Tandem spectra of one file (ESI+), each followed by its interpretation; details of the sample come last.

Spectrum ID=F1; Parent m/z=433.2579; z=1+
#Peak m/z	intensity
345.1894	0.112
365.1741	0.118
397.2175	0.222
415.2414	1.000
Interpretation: Composition C25H37O6+; not identified further. This scan alone may not settle the call. tR 217 s.

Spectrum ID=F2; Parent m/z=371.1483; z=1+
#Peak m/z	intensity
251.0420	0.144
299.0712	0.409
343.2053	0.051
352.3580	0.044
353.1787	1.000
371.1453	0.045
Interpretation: Composition C21H23O6+; not identified further. This scan alone may not settle the call. Much of the strong signal is not assigned to this ion. tR 217 s.

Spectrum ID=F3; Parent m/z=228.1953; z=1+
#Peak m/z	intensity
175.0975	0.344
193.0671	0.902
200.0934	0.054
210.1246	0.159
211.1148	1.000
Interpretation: Best ion formula, uncertain: C13H26NO2+. Much of the strong signal is not assigned to this ion. tR 213 s.

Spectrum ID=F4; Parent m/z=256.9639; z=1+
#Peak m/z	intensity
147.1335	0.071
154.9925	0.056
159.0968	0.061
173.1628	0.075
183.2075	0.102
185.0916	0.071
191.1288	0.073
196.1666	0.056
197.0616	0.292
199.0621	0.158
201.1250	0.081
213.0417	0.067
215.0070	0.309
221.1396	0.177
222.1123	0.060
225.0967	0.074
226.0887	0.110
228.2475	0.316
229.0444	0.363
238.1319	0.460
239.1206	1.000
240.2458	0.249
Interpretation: Reads as inorganic or metal-containing ion. This scan alone may not settle the call. tR 229 s.

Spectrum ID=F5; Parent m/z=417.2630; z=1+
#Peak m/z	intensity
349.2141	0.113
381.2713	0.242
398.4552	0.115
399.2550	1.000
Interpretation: Best ion formula, uncertain: C25H37O5+. tR 216 s.

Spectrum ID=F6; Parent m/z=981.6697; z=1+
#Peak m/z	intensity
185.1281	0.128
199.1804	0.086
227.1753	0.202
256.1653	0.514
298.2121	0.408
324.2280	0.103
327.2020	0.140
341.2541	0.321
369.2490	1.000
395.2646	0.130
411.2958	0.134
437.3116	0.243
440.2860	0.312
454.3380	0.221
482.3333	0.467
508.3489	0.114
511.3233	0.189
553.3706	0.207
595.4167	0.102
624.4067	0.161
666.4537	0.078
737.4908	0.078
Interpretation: Best ion formula, uncertain: C48H89N10O11+. tR 219 s.
Peak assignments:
- 341.2541 C17H33N4O3+
- 324.2280 C17H30N3O3+
- 298.2121 C15H28N3O3+
- 256.1653 C12H22N3O3+
- 227.1753 C12H23N2O2+
- 199.1804 C11H23N2O+
- 185.1281 C9H17N2O2+

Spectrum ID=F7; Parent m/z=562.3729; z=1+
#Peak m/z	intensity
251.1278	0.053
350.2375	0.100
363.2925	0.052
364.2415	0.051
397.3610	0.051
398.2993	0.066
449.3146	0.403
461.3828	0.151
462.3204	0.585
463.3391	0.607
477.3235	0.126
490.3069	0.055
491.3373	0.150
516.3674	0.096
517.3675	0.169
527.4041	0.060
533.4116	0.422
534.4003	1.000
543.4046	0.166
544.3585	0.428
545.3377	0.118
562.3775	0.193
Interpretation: C28H48N7O5+; most likely C28H47N7O5 as [M+H]+. No structure assigned. Likely class: Carboxylic acids and derivatives. This scan alone may not settle the call. tR 226 s.
Peak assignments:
- 544.3585 C28H46N7O4+
- 491.3373 C28H41N7O+•
- 463.3391 C24H43N6O3+
- 461.3828 C25H47N7O+•
- 398.2993 C21H40N3O4+
- 350.2375 C14H32N5O5+

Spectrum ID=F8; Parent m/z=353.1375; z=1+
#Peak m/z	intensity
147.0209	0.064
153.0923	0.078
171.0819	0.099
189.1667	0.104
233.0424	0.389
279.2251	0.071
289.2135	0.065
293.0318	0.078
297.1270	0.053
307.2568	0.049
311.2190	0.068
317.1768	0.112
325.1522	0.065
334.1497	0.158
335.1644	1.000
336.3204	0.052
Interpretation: Composition C21H21O5+; not identified further. This scan alone may not settle the call. Much of the strong signal is not assigned to this ion. tR 225 s.

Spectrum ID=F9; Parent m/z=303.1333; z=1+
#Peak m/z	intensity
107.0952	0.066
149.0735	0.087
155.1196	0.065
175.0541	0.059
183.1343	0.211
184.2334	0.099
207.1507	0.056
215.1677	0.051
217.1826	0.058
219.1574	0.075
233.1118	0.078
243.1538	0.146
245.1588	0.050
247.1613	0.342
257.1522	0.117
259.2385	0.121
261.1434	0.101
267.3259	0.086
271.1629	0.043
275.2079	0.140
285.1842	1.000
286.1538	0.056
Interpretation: Best ion formula, uncertain: C16H19N2O4+. This scan alone may not settle the call. Much of the strong signal is not assigned to this ion. tR 233 s.

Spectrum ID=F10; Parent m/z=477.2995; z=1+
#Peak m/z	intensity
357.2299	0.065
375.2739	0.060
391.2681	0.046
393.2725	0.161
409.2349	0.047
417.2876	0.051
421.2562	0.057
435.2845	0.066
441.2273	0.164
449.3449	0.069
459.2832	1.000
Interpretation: Best ion formula, uncertain: C31H41O4+. Possibly formed in the source. tR 234 s.

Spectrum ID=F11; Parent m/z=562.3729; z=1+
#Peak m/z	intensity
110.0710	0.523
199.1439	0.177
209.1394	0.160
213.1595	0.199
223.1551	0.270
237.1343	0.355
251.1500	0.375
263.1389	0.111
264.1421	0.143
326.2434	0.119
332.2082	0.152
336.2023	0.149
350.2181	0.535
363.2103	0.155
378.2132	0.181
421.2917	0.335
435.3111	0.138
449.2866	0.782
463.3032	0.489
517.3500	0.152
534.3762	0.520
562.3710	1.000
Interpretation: C28H48N7O5+; most likely C28H47N7O5 as [M+H]+. No structure assigned. Likely class: Carboxylic acids and derivatives. tR 226 s.
Peak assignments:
- 562.3710 precursor
- 534.3762 C27H48N7O4+
- 517.3500 C27H45N6O4+
- 449.2866 C22H37N6O4+
- 378.2132 C18H28N5O4+
- 350.2181 C17H28N5O3+
- 336.2023 C16H26N5O3+
- 332.2082 C17H26N5O2+
- 326.2434 C17H32N3O3+
- 263.1389 C14H19N2O3+
- 251.1500 C12H19N4O2+
- 237.1343 C11H17N4O2+
- 223.1551 C11H19N4O+
- 213.1595 C11H21N2O2+
- 209.1394 C10H17N4O+
- 199.1439 C10H19N2O2+
- 110.0710 C5H8N3+

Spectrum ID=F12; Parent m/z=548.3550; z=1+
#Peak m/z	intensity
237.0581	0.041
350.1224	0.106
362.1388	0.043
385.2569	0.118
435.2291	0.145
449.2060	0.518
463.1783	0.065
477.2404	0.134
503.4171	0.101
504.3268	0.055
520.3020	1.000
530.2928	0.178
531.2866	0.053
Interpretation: Best ion formula, uncertain: C27H46N7O5+. This scan alone may not settle the call. Much of the strong signal is not assigned to this ion. tR 219 s.

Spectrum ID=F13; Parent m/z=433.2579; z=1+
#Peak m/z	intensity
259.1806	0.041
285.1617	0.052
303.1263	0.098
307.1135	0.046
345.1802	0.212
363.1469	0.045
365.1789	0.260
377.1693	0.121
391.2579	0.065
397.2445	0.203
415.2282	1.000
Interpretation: Composition C25H37O6+; not identified further. This scan alone may not settle the call. Much of the strong signal is not assigned to this ion. tR 227 s.

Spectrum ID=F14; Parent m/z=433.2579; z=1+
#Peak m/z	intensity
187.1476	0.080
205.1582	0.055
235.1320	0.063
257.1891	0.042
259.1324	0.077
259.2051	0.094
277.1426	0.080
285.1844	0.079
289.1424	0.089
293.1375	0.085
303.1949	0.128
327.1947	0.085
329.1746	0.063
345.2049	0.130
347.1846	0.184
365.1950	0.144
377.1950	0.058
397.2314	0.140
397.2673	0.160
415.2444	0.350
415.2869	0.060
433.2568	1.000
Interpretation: C25H37O6+; most likely C25H36O6 as [M+H]+. No structure assigned. tR 227 s.
Possible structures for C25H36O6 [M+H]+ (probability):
- Colupdox a, CC(C)=CCC12CC(C(C)(C)O)OC1=C(CC1OC1(C)C)C(O)=C(C(=O)C(C)C)C2=O (10%)
- none of these (90%)
Peak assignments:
- 433.2568 precursor
- 377.1950 C21H29O6+
- 365.1950 C20H29O6+
- 347.1846 C20H27O5+
- 345.2049 C21H29O4+
- 329.1746 C20H25O4+
- 327.1947 C21H27O3+
- 303.1949 C19H27O3+
- 293.1375 C16H21O5+
- 289.1424 C17H21O4+
- 285.1844 C19H25O2+
- 277.1426 C16H21O4+
- 259.2051 C18H27O+
- 259.1324 C16H19O3+
- 257.1891 C18H25O+
- 235.1320 C14H19O3+
- 205.1582 C14H21O+
- 187.1476 C14H19+

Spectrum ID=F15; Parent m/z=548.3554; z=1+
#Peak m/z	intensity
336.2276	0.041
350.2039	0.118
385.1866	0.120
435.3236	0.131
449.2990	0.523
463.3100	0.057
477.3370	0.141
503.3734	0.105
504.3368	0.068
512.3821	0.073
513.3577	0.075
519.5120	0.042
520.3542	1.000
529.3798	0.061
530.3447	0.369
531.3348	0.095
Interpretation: C27H46N7O5+; most likely C27H45N7O5 as [M+H]+. No structure assigned. This scan alone may not settle the call. tR 211 s.
Peak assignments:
- 530.3447 C27H44N7O4+
- 435.3236 C26H39N6+
- 385.1866 C22H27NO5+•
- 350.2039 C16H26N6O3+•
- 336.2276 C18H30N3O3+

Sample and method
Source given for the study: soil microbial community
Acquired on: LTQ Orbitrap Velos Pro
Sample: material: arid grassland soil; treatment: rewetting with water to 19% gravimetric water; time: 10 min after wet-up; method: LC-MS/MS positive mode, reversed-phase lipidomics
Study: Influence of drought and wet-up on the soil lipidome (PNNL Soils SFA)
Keywords: soil lipidomics, drought, wet-up
